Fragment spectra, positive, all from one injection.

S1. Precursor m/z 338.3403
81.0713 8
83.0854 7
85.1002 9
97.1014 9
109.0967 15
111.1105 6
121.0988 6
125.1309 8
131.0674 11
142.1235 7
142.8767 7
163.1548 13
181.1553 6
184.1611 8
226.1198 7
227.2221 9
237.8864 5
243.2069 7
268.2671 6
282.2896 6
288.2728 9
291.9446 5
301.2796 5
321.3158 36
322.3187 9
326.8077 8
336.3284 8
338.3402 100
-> Fragments: 321.3158 C22H41O+, 97.1014 C7H13+, 85.1002 C6H13+. Ion C22H44NO+, likely [M+H]+ of C22H43NO; structure open. Observed at 460 s.

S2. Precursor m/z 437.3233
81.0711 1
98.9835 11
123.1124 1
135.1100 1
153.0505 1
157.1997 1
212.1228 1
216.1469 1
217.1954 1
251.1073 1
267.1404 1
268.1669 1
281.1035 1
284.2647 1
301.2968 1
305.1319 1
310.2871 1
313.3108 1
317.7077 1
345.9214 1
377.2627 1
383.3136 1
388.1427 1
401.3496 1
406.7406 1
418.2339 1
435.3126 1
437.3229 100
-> Best ion formula, uncertain: C24H46NaO5+. This ion alone may not settle the call. Observed at 463 s.

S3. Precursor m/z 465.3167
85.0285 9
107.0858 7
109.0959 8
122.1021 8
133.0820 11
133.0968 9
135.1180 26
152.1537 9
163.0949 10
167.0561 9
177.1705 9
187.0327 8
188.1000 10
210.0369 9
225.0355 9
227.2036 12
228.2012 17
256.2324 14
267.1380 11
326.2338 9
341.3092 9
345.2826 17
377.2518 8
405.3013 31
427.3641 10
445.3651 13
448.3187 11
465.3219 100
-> Best ion formula, uncertain: C27H45O6+. A better scan would help confirm this. Observed at 464 s.

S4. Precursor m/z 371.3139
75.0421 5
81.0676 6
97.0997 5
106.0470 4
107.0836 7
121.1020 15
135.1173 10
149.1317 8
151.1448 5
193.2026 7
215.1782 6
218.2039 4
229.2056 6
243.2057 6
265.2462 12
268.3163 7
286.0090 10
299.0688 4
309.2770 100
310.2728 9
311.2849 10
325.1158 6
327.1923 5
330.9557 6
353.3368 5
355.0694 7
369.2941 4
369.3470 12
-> Peaks explained: 309.2770 C20H37O2+, 149.1317 C11H17+, 135.1173 C10H15+. Best ion formula, uncertain: C22H43O4+. Observed at 464 s.

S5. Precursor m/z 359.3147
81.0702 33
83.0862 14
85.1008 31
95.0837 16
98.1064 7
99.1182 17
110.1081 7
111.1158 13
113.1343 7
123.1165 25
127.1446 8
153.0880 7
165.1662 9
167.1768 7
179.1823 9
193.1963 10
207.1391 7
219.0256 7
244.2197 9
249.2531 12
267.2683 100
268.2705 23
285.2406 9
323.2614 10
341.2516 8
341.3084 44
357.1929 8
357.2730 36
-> Ion C21H43O4+, likely [M+H]+ of C21H42O4; structure open. Likely class: Glycerolipids. Observed at 466 s.

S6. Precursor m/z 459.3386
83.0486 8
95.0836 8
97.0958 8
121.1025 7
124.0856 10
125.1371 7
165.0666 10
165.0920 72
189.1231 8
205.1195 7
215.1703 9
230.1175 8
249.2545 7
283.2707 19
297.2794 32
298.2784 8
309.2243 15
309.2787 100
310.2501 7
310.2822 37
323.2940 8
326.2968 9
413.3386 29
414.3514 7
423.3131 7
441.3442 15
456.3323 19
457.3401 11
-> No annotation. Observed at 466 s.

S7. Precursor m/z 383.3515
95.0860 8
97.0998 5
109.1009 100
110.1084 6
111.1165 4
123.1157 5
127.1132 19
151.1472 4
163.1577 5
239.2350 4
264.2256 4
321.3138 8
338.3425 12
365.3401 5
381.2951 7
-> Ion C24H47O3+, likely [M+H]+ of C24H46O3; structure open. Observed at 468 s.

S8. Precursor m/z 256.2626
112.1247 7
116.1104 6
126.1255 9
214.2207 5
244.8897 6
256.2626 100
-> Best ion formula, uncertain: C16H34NO+. Observed at 468 s.

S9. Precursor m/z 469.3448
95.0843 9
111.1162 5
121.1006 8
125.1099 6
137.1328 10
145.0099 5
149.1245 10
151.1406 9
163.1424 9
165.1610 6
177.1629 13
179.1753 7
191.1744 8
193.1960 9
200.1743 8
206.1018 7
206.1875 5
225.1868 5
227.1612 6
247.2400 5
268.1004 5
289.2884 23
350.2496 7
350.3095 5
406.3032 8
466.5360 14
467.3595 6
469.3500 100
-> By mass alone: 163.1424 C7H19N2O2+, 137.1328 C10H17+, 121.1006 C9H13+, 111.1162 C8H15+. Observed at 468 s.

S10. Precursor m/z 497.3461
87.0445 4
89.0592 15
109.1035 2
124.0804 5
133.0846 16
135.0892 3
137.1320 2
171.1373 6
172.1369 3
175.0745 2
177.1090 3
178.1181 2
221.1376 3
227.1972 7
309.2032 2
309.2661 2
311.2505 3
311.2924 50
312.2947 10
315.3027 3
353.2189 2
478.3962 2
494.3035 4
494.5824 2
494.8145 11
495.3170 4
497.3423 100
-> Peaks explained: 311.2924 C20H39O2+, 309.2032 C16H30NaO4+, 175.0745 C11H11O2+, 171.1373 C10H19O2+, 137.1320 C10H17+, 87.0445 C4H7O2+. Best ion formula, uncertain: C26H50NaO7+. Observed at 471 s.

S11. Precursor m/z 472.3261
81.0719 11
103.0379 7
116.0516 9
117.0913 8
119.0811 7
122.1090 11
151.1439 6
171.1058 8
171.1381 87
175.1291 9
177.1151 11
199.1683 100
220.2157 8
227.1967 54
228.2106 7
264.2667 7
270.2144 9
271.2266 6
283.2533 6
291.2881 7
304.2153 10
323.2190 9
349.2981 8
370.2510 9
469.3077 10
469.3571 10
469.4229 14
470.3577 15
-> By mass alone: 171.1381 C10H19O2+, 117.0913 C6H13O2+, 103.0379 C4H7O3+. Observed at 471 s.

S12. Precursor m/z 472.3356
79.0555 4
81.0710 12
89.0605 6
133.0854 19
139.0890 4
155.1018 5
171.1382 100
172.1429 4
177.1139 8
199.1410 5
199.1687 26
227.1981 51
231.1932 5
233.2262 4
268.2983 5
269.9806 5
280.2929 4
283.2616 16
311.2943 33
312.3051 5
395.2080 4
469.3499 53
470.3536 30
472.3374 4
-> By mass alone: 171.1382 C10H19O2+, 89.0605 C4H9O2+. Observed at 472 s.

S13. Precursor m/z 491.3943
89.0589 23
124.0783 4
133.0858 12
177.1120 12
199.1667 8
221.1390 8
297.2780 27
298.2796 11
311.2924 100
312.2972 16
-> Best ion formula, uncertain: C27H55O7+. Observed at 472 s.
Possible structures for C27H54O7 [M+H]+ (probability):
2-[2,3-bis(2-hydroxyethoxy)propoxy]ethyl octadecanoate, CCCCCCCCCCCCCCCCCC(=O)OCCOCC(COCCO)OCCO: 8%
CCCCCCCCCCCCCCCCCC(=O)OCCOCC(O)COCCOCCO (in silico): 4%
other: 88%

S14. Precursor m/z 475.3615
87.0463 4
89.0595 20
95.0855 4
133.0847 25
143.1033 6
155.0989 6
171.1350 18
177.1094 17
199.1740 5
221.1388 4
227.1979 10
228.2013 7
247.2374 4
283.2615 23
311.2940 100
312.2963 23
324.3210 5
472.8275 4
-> Ion C26H51O7+, likely [M+H]+ of C26H50O7; structure open. A better scan would help confirm this. Observed at 472 s.

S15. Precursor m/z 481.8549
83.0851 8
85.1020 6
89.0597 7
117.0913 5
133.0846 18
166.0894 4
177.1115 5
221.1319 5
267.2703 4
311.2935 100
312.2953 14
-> By mass alone: 89.0597 C4H9O2+, 85.1020 C6H13+, 83.0851 C6H11+. Observed at 473 s.

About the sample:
Organism or sample type: Homo sapiens
Acquired on: maXis impact HD
Sample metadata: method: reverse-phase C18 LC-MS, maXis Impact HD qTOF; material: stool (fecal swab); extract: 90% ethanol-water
Dataset: American Gut Phase 1 - Metabolomics
